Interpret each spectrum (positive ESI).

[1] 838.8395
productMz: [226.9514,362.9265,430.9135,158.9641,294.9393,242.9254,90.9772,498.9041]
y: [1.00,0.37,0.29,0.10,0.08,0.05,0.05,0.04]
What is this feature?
Probably not a sample metabolite as such: salt cluster ion, C12H8O20F6Na11+. (p = 0.89). RT = 1.8 min

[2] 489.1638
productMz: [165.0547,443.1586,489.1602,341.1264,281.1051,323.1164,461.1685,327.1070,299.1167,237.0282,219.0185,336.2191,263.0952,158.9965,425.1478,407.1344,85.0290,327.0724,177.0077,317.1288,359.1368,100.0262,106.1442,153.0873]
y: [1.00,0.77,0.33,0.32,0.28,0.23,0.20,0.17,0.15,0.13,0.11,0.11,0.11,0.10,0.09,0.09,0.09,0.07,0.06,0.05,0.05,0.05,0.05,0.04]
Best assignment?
Neutral losses: CO to 461.1685, CH2O2 to 443.1586. Small ions: 85.0290 C4H5O2+. RT = 3.6 min

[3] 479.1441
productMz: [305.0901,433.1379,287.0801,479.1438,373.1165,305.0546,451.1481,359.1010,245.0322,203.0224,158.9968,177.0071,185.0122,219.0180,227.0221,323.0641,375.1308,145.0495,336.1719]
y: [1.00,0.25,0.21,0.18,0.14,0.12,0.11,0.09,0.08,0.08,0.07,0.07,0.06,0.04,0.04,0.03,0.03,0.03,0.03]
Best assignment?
Likely metal adduct ion. (p = 0.63). RT = 3.7 min

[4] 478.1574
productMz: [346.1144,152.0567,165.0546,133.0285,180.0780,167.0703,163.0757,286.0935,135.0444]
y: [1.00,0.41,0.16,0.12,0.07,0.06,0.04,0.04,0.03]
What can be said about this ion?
Neutral losses: C5H8O4 to 346.1144. RT = 3.2 min

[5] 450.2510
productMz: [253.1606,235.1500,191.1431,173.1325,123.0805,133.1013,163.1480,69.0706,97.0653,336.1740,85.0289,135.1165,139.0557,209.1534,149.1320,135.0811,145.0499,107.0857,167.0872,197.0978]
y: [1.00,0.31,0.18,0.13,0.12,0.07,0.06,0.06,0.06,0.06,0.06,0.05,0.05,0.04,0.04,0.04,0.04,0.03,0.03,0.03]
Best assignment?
Small ions: 173.1325 C13H17+, 163.1480 C12H19+, 133.1013 C10H13+, 123.0805 C8H11O+, 97.0653 C6H9O+, 85.0289 C4H5O2+, 69.0706 C5H9+. RT = 3.7 min

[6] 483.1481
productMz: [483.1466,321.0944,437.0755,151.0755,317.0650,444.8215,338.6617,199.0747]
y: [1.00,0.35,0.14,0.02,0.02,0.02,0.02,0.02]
ann: ["C20H28NaO12+ (precursor)","C14H18NaO7+ (loss of C6H10O5)",null,"C9H11O2+",null,null,null,"C13H11O2+"]
What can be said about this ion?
The ion is C20H28NaO12+. This scan alone may not settle the call. (p = 0.93). RT = 3.7 min.
Chance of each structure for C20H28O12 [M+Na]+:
- 0.07 Methyl salicylate O-[rhamnosyl-(1->6)-glucoside], COC(=O)c1ccccc1OC1OC(COC2OC(C)C(O)C(O)C2O)C(O)C(O)C1O
- 0.05 COc1ccccc1C(=O)OC1OC(COC2OC(C)C(O)C(O)C2O)C(O)C(O)C1O
- 0.03 COC(=O)c1ccccc1OC1OC(CO)C(O)C(O)C1OC1OC(C)C(O)C(O)C1O
- 0.85 other

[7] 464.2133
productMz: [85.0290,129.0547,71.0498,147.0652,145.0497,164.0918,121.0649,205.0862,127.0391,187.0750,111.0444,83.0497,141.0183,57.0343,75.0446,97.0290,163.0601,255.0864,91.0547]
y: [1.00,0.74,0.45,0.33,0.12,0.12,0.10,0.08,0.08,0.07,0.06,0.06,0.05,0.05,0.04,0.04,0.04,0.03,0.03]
ann: ["C4H5O2+","C6H9O3+","C4H7O+","C6H11O4+","C6H9O4+","C6H14NO4+","C8H9O+","C12H13O3+","C6H7O3+","C12H11O2+","C6H7O2+","C5H7O+","C6H5O4+","C3H5O+","C3H7O2+","C5H5O2+",null,null,null]
What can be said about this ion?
Tentatively CC1OC(OCC2OC(OCCc3ccc(O)cc3)C(O)C(O)C2O)C(O)C(O)C1O or a related isomer (C20H30O11, [M+NH4]+). Likely class: Organooxygen compounds. (p = 0.51). RT = 3.5 min.
Chance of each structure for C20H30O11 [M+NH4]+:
- 0.08 crosatoside B, CC1OC(OC2C(OCCc3ccc(O)cc3)OC(CO)C(O)C2O)C(O)C(O)C1O
- 0.07 CC1OC(OCC2OC(Oc3ccc(CCO)cc3)C(O)C(O)C2O)C(O)C(O)C1O
- 0.05 CC1OC(OCC2OC(OCCc3ccc(O)cc3)C(O)C(O)C2O)C(O)C(O)C1O
- 0.80 other

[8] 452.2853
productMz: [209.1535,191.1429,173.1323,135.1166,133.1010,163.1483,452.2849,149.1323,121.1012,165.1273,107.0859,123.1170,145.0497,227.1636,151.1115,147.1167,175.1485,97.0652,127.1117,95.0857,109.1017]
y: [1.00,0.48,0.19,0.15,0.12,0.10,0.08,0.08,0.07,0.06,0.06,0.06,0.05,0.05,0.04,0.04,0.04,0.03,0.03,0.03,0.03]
ann: ["C13H21O2+","C13H19O+","C13H17+","C10H15+","C10H13+","C12H19+","C21H42NO9+ (precursor)","C11H17+","C9H13+","C11H17O+","C8H11+","C9H15+","C6H9O4+","C13H23O3+","C10H15O+","C11H15+",null,null,null,null,null]
Best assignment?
Likely formula C21H38O9 ([M+NH4]+, ion C21H42NO9+). (p = 0.87). RT = 3.4 min

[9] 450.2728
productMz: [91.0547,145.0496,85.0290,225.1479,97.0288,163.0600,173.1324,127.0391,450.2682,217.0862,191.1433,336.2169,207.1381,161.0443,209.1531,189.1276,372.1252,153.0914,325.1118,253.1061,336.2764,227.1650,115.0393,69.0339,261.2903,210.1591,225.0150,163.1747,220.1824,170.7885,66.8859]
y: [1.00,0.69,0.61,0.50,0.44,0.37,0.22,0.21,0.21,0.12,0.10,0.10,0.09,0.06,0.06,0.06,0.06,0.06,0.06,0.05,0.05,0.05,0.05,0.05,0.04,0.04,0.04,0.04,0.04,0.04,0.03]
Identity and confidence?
Small ions: 173.1324 C13H17+, 127.0391 C6H7O3+, 97.0288 C5H5O2+, 91.0547 C7H7+, 85.0290 C4H5O2+. Often a marker: 91.0547 (benzyl or tropylium); isomers are possible. RT = 3.4 min

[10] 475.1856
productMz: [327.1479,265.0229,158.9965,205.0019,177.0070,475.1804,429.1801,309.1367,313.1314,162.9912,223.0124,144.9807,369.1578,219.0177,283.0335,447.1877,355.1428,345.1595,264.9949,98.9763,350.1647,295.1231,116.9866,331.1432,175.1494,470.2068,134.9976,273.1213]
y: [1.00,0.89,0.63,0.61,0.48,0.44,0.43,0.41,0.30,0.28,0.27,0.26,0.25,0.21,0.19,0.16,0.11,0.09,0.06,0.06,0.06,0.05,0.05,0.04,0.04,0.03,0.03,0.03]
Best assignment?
Neutral losses: CH2O2 to 429.1801, C6H10O5 to 313.1314. Candidate ion formulas, none certain: C23H33NaO7P+, score 0.15. RT = 3.7 min

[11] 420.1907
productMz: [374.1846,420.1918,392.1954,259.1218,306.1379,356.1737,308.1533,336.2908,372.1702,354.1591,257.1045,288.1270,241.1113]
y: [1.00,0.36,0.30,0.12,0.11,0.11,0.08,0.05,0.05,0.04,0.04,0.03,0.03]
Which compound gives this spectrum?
Neutral losses: CO to 392.1954, CH2O2 to 374.1846, CH2O2 + H2O to 356.1737. RT = 3.0 min

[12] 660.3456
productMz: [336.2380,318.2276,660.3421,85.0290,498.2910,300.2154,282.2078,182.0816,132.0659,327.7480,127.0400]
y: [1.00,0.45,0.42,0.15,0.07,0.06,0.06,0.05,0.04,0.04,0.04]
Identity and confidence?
Neutral losses: C12H20O10 to 336.2380. Small ions: 85.0290 C4H5O2+. RT = 2.0 min

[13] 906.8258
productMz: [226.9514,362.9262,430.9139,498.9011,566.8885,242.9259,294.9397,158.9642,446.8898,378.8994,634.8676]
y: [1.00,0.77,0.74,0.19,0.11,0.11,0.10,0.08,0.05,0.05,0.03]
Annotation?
Probably not a sample metabolite as such: salt cluster ion, C13H13O26Na14+. (p = 0.90). RT = 1.8 min

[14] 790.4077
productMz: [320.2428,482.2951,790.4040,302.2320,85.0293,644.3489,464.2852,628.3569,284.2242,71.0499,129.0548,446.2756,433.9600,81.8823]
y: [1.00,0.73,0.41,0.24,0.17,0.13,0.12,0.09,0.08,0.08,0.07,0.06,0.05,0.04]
ann: ["C16H34NO5+","C22H44NO10+","C34H64NO19+ (precursor)","C16H32NO4+","C4H5O2+","C28H54NO15+ (loss of C6H10O4)","C22H42NO9+","C28H54NO14+ (loss of C6H10O5)",null,"C4H7O+","C6H9O3+","C22H40NO8+",null,null]
What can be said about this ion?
Best ion formula, uncertain: C34H64NO19+. (p = 0.64). RT = 3.7 min.
Chance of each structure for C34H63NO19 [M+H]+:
- 0.17 CCCCCCCN(CCOC1OCC(O)CC1O)CCOC1OC(COC2OC(CO)C(O)C(O)C2O)C(O)C(OC2CC(O)C(O)C(CO)O2)C1O
- 0.83 other

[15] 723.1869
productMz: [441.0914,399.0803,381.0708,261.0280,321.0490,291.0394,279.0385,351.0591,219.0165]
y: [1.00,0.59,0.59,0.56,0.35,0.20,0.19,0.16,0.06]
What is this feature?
Neutral losses: C12H20O10 to 399.0803. Candidate ion formulas, none certain: C22H43O24S+, score 0.50; C23H39N4O20S+, score 0.49. RT = 1.9 min

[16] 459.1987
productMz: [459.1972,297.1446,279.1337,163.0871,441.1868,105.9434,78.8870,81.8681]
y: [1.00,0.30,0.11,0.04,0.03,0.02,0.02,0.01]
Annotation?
Neutral losses: H2O to 441.1868, C6H10O5 to 297.1446. Candidate ion formulas, none certain: C20H31N2O10+, score 0.23. RT = 1.9 min

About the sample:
Source: Albuca bracteata
MS platform: Orbitrap Fusion
Study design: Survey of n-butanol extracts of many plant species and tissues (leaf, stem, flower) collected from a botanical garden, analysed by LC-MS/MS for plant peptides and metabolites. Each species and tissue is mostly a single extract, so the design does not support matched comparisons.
Setting: botanical garden, adult live plants
Material: leaf
Title: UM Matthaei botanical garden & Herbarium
